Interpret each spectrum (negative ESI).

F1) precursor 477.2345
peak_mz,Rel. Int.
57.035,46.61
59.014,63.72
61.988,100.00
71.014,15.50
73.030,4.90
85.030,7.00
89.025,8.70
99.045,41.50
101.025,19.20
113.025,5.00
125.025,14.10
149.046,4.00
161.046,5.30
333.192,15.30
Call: Composition C22H37O11-; not identified further. Class: Saccharolipids. Estimated probability 0.99. Collision energy 27.5.
Fragment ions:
- m/z 333.192 C16H29O7-
- m/z 161.046 C6H9O5-
- m/z 149.046 C5H9O5-
- m/z 125.025 C6H5O3-
- m/z 113.025 C5H5O3-
- m/z 101.025 C4H5O3-
- m/z 99.045 C5H7O2-
- m/z 89.025 C3H5O3-
- m/z 85.030 C4H5O2-
- m/z 73.030 C3H5O2-
- m/z 71.014 C3H3O2-
- m/z 59.014 C2H3O2-
- m/z 57.035 C3H5O-

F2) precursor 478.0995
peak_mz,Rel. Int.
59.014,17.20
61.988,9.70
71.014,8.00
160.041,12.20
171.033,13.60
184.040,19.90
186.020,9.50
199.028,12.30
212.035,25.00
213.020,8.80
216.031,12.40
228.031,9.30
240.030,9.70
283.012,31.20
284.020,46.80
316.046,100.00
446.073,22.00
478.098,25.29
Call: Precursor loses CH4O to 446.073, C6H10O5 to 316.046. Tentative formulas, best first: C21H20NO12-, score 0.90. If right, neutral C21H21NO12, [M-H]-. Under C21H20NO12-: peaks explained: 446.073 C20H16NO11-, 316.046 C15H10NO7-, 216.031 C11H6NO4-, 184.040 C11H6NO2-, 160.041 C9H6NO2-, 71.014 C3H3O2-, 59.014 C2H3O2-. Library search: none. Collision energy 27.5.

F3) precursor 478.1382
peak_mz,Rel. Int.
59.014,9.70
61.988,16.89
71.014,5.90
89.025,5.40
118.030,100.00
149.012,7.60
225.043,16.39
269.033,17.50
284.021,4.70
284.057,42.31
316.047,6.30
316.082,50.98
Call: Low-mass fragments fit 89.025 C3H5O3-, 71.014 C3H3O2-, 59.014 C2H3O2-. Tentative formulas, best first: C19H28NO11S-, score 0.28; C22H25ClN3O7-, score 0.13. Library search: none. Collision energy 27.5.

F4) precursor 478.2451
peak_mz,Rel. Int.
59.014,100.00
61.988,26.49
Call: Best ion formula, uncertain: C25H36NO8-. Estimated probability 0.78. Collision energy 27.5.
Fragment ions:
- m/z 59.014 C2H3O2-

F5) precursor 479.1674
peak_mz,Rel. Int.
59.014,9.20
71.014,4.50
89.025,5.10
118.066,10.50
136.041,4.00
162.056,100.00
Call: Tentative formulas, best first: C22H27N2O10-, score 0.63; C23H31N2O5S2-, score 0.31. If right, neutral C22H28N2O10, [M-H]-. Under C22H27N2O10-: fragment formulas: 162.056 C9H8NO2-, 136.041 C7H6NO2-, 118.066 C8H8N-, 89.025 C3H5O3-, 71.014 C3H3O2-, 59.014 C2H3O2-. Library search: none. Collision energy 27.5.

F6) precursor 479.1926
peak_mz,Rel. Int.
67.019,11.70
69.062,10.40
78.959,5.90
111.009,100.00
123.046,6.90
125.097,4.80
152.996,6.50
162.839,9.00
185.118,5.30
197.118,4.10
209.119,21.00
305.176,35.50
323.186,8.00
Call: Ion C24H31O10-, likely [M-H]- of C24H32O10; structure open. Estimated probability 0.74. Collision energy 27.5.
Chance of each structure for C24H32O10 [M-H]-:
- CC(=O)OC1CC(C)(O)C23OC(C)(C)C(CC(OC(=O)c4ccco4)C2(C)C1OC(C)=O)C3O: 29%
- something else: 71%
Fragment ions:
- m/z 323.186 C18H27O5-
- m/z 305.176 C18H25O4-
- m/z 209.119 C12H17O3-
- m/z 185.118 C10H17O3-
- m/z 125.097 C8H13O-
- m/z 123.046 C7H7O2-
- m/z 111.009 C5H3O3-
- m/z 67.019 C4H3O-

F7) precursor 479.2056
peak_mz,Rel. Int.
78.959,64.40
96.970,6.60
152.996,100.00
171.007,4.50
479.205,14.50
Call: Ion C21H36O10P-, likely [M-H]- of C21H37O10P; structure open. Estimated probability 0.71. Collision energy 27.5.
Fragment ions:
- m/z 479.205 precursor
- m/z 171.007 C3H8O6P-
- m/z 152.996 C3H6O5P-
- m/z 96.970 H2O4P-
- m/z 78.959 O3P-

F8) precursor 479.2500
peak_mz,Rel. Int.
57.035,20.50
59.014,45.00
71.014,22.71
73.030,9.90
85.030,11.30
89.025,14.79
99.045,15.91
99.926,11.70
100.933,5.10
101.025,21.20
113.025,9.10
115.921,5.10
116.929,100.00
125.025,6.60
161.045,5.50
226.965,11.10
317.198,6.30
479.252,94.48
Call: Ion C22H39O11-, likely [M-H]- of C22H40O11; structure open. Estimated probability 0.95. Collision energy 27.5.
Fragment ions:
- m/z 479.252 precursor
- m/z 317.198 C16H29O6-
- m/z 161.045 C6H9O5-
- m/z 125.025 C6H5O3-
- m/z 113.025 C5H5O3-
- m/z 101.025 C4H5O3-
- m/z 99.045 C5H7O2-
- m/z 89.025 C3H5O3-
- m/z 85.030 C4H5O2-
- m/z 73.030 C3H5O2-
- m/z 71.014 C3H3O2-
- m/z 59.014 C2H3O2-
- m/z 57.035 C3H5O-

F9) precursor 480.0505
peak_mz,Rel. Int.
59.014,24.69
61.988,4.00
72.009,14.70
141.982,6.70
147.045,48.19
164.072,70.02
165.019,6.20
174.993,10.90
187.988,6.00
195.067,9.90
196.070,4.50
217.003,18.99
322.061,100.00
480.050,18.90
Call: Low-mass fragments fit 72.009 C2H2NO2-, 59.014 C2H3O2-. Tentative formulas, best first: C22H14N3O8S-, score 0.36. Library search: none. Collision energy 27.5.

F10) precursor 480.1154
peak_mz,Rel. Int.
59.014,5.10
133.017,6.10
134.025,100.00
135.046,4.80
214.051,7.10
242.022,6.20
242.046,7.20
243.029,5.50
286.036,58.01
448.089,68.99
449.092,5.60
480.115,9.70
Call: Precursor loses CH4O to 448.089. Tentative formulas, best first: C21H22NO12-, score 0.90. If right, neutral C21H23NO12, [M-H]-. Under C21H22NO12-: fragment formulas: 448.089 C20H18NO11-, 286.036 C14H8NO6-, 243.029 C13H7O5-, 242.046 C13H8NO4-, 214.051 C12H8NO3-, 135.046 C8H7O2-, 134.025 C7H4NO2-, 59.014 C2H3O2-. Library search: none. Collision energy 27.5.

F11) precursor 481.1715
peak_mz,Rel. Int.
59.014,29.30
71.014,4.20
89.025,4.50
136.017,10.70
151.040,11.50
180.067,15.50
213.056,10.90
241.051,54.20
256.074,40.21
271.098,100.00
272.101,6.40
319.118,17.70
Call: Ion C23H29O11-, likely [M-H]- of C23H30O11; structure open. Class: Stilbenes. Estimated probability 0.90. Collision energy 27.5.
Chance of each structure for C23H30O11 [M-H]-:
- COc1cc(C(CO)C(O)c2ccc(OC3OC(CO)C(O)C(O)C3O)c(OC)c2)ccc1O: 19%
- COc1cc(C(O)C(CO)c2ccc(OC3OC(CO)C(O)C(O)C3O)c(OC)c2)ccc1O (in silico): 7%
- something else: 74%
Fragment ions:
- m/z 319.118 C17H19O6-
- m/z 271.098 C16H15O4-
- m/z 256.074 C15H12O4-•
- m/z 241.051 C14H9O4-
- m/z 213.056 C13H9O3-
- m/z 151.040 C8H7O3-
- m/z 136.017 C7H4O3-•
- m/z 89.025 C3H5O3-
- m/z 71.014 C3H3O2-
- m/z 59.014 C2H3O2-

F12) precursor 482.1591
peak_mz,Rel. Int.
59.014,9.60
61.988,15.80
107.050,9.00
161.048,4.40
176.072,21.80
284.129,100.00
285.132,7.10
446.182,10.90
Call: Best ion formula, uncertain: C23H29ClNO8-. Estimated probability 0.55. Collision energy 27.5.
Fragment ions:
- m/z 446.182 C23H28NO8-
- m/z 284.129 C17H18NO3-
- m/z 176.072 C10H10NO2-
- m/z 107.050 C7H7O-
- m/z 59.014 C2H3O2-

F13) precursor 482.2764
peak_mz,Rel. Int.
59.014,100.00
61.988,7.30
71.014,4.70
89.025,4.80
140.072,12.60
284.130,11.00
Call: Best ion formula, uncertain: C25H40NO8-. Estimated probability 0.83. Collision energy 27.5.
Fragment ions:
- m/z 140.072 C7H10NO2-
- m/z 89.025 C3H5O3-
- m/z 71.014 C3H3O2-
- m/z 59.014 C2H3O2-

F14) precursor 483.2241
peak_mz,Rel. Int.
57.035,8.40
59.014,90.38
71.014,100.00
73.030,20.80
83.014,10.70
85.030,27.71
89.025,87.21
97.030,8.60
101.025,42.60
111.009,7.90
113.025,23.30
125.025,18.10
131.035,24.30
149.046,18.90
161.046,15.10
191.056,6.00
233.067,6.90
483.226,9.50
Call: Best ion formula, uncertain: C24H35O10-. Estimated probability 0.64. Collision energy 27.5.
Fragment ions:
- m/z 483.226 precursor
- m/z 233.067 C9H13O7-
- m/z 191.056 C7H11O6-
- m/z 161.046 C6H9O5-
- m/z 149.046 C5H9O5-
- m/z 131.035 C5H7O4-
- m/z 125.025 C6H5O3-
- m/z 113.025 C5H5O3-
- m/z 111.009 C5H3O3-
- m/z 101.025 C4H5O3-
- m/z 97.030 C5H5O2-
- m/z 89.025 C3H5O3-
- m/z 85.030 C4H5O2-
- m/z 83.014 C4H3O2-
- m/z 73.030 C3H5O2-
- m/z 71.014 C3H3O2-
- m/z 59.014 C2H3O2-
- m/z 57.035 C3H5O-

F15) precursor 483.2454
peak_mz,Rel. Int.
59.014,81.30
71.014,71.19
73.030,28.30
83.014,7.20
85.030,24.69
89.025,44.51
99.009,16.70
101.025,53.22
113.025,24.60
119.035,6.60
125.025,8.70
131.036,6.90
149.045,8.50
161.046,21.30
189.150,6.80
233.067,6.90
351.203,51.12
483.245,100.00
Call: Precursor loses C5H8O4 to 351.203. Tentative formulas, best first: C21H39O12-, score 0.73; C22H35N4O8-, score 0.23. Under C21H39O12-: fragment formulas: 351.203 C16H31O8-, 233.067 C9H13O7-, 189.150 C10H21O3-, 161.046 C6H9O5-, 149.045 C5H9O5-, 131.036 C5H7O4-, 125.025 C6H5O3-, 119.035 C4H7O4-, 113.025 C5H5O3-, 101.025 C4H5O3-, 99.009 C4H3O3-, 89.025 C3H5O3-, 85.030 C4H5O2-, 83.014 C4H3O2-, 73.030 C3H5O2-, 71.014 C3H3O2-, 59.014 C2H3O2-. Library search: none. Collision energy 27.5.

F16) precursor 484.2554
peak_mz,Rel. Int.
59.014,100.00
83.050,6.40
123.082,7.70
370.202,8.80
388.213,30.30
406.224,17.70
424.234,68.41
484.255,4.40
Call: Best ion formula, uncertain: C24H38NO9-. Estimated probability 0.84. Collision energy 27.5.
Fragment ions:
- m/z 484.255 precursor
- m/z 424.234 C22H34NO7-
- m/z 406.224 C22H32NO6-
- m/z 388.213 C22H30NO5-
- m/z 370.202 C22H28NO4-
- m/z 123.082 C8H11O-
- m/z 83.050 C5H7O-
- m/z 59.014 C2H3O2-

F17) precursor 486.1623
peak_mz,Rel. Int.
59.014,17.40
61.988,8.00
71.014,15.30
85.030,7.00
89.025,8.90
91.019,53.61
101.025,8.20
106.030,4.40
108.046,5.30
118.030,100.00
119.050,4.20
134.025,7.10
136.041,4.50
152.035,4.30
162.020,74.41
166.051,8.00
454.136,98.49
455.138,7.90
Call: Best ion formula, uncertain: C21H28NO12-. Estimated probability 0.58. Collision energy 27.5.
Fragment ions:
- m/z 454.136 C20H24NO11-
- m/z 166.051 C8H8NO3-
- m/z 152.035 C7H6NO3-
- m/z 136.041 C7H6NO2-
- m/z 134.025 C7H4NO2-
- m/z 119.050 C8H7O-
- m/z 118.030 C7H4NO-
- m/z 108.046 C6H6NO-
- m/z 106.030 C6H4NO-
- m/z 101.025 C4H5O3-
- m/z 89.025 C3H5O3-
- m/z 85.030 C4H5O2-
- m/z 71.014 C3H3O2-
- m/z 59.014 C2H3O2-

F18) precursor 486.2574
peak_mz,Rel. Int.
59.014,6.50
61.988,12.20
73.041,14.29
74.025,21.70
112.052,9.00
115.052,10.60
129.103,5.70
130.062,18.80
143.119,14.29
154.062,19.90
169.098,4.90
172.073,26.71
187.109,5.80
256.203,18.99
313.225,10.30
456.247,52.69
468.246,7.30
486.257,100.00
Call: Precursor loses CH2O to 456.247. Low-mass fragments fit 172.073 C6H10N3O3-, 169.098 C8H13N2O2-, 154.062 C6H8N3O2-, 143.119 C7H15N2O-, 129.103 C6H13N2O-, 115.052 C4H7N2O2-, 112.052 C4H6N3O-, 74.025 C2H4NO2-, 73.041 C2H5N2O-, 59.014 C2H3O2-. Often a marker: 74.025 (glycinate); isomers are possible. Tentative formulas, best first: C21H36N5O8-, score 0.25. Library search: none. Collision energy 27.5.

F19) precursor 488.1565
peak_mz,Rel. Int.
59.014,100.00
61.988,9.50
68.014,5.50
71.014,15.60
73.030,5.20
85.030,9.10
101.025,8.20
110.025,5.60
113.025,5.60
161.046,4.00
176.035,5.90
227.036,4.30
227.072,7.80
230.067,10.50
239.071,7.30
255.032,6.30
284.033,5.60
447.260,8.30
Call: Best ion formula, uncertain: C24H26NO10-. Estimated probability 0.58. Collision energy 27.5.
Fragment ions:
- m/z 239.071 C15H11O3-
- m/z 230.067 C9H12NO6-
- m/z 227.072 C14H11O3-
- m/z 227.036 C13H7O4-
- m/z 176.035 C9H6NO3-
- m/z 161.046 C6H9O5-
- m/z 113.025 C5H5O3-
- m/z 110.025 C5H4NO2-
- m/z 101.025 C4H5O3-
- m/z 85.030 C4H5O2-
- m/z 73.030 C3H5O2-
- m/z 71.014 C3H3O2-
- m/z 68.014 C3H2NO-
- m/z 59.014 C2H3O2-

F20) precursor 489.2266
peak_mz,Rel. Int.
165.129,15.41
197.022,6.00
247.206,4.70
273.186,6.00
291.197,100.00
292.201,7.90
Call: Ion C24H38ClO8-, likely [M+Cl]- of C24H38O8; structure open. Estimated probability 0.83. Collision energy 27.5.
Fragment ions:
- m/z 291.197 C18H27O3-
- m/z 273.186 C18H25O2-
- m/z 247.206 C17H27O-
- m/z 197.022 C6H10ClO5-
- m/z 165.129 C11H17O-

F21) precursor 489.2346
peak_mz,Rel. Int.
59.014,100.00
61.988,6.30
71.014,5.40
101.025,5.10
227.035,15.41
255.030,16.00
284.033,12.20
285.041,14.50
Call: Best ion formula, uncertain: C23H37O11-. Estimated probability 0.51. Collision energy 27.5.
Fragment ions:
- m/z 227.035 C13H7O4-
- m/z 101.025 C4H5O3-
- m/z 71.014 C3H3O2-
- m/z 59.014 C2H3O2-

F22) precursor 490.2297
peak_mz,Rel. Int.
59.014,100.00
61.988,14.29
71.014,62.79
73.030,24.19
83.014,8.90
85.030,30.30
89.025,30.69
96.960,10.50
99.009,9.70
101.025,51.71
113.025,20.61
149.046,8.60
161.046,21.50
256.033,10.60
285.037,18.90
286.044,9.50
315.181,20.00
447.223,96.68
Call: Best ion formula, uncertain: C22H36NO11-. Estimated probability 0.53. Collision energy 27.5.
Fragment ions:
- m/z 447.223 C21H35O10-
- m/z 315.181 C16H27O6-
- m/z 161.046 C6H9O5-
- m/z 149.046 C5H9O5-
- m/z 113.025 C5H5O3-
- m/z 101.025 C4H5O3-
- m/z 99.009 C4H3O3-
- m/z 89.025 C3H5O3-
- m/z 85.030 C4H5O2-
- m/z 83.014 C4H3O2-
- m/z 73.030 C3H5O2-
- m/z 71.014 C3H3O2-
- m/z 59.014 C2H3O2-

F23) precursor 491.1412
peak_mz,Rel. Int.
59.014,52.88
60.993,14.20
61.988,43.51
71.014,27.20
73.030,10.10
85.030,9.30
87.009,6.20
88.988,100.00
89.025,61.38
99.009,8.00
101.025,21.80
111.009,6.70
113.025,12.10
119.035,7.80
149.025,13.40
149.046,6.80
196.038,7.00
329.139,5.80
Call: Best ion formula, uncertain: C20H27O14-. Estimated probability 0.89. Collision energy 27.5.
Fragment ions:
- m/z 149.046 C5H9O5-
- m/z 149.025 C8H5O3-
- m/z 119.035 C4H7O4-
- m/z 113.025 C5H5O3-
- m/z 111.009 C5H3O3-
- m/z 101.025 C4H5O3-
- m/z 99.009 C4H3O3-
- m/z 89.025 C3H5O3-
- m/z 88.988 C2HO4-
- m/z 87.009 C3H3O3-
- m/z 85.030 C4H5O2-
- m/z 73.030 C3H5O2-
- m/z 71.014 C3H3O2-
- m/z 60.993 CHO3-
- m/z 59.014 C2H3O2-

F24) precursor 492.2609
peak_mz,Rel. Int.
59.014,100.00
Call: Best ion formula, uncertain: C26H38NO8-. Estimated probability 0.52. Collision energy 27.5.
Fragment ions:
- m/z 59.014 C2H3O2-

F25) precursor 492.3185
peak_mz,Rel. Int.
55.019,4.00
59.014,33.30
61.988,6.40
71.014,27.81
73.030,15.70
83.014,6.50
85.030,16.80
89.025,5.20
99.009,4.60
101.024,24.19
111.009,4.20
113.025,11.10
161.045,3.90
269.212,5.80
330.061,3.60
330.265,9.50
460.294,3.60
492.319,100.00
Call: Best ion formula, uncertain: C24H46NO9-. Estimated probability 0.78. Collision energy 27.5.
Fragment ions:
- m/z 492.319 precursor
- m/z 460.294 C23H42NO8-
- m/z 330.265 C18H36NO4-
- m/z 269.212 C16H29O3-
- m/z 161.045 C6H9O5-
- m/z 113.025 C5H5O3-
- m/z 111.009 C5H3O3-
- m/z 101.024 C4H5O3-
- m/z 99.009 C4H3O3-
- m/z 89.025 C3H5O3-
- m/z 85.030 C4H5O2-
- m/z 83.014 C4H3O2-
- m/z 73.030 C3H5O2-
- m/z 71.014 C3H3O2-
- m/z 59.014 C2H3O2-
- m/z 55.019 C3H3O-

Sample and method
Species named by the depositors: Aconitum carmichaelii
Instrument: Q Exactive
Title: Reference metabolome of Aconitum carmichaelii, several tissues, redundant spectra removed
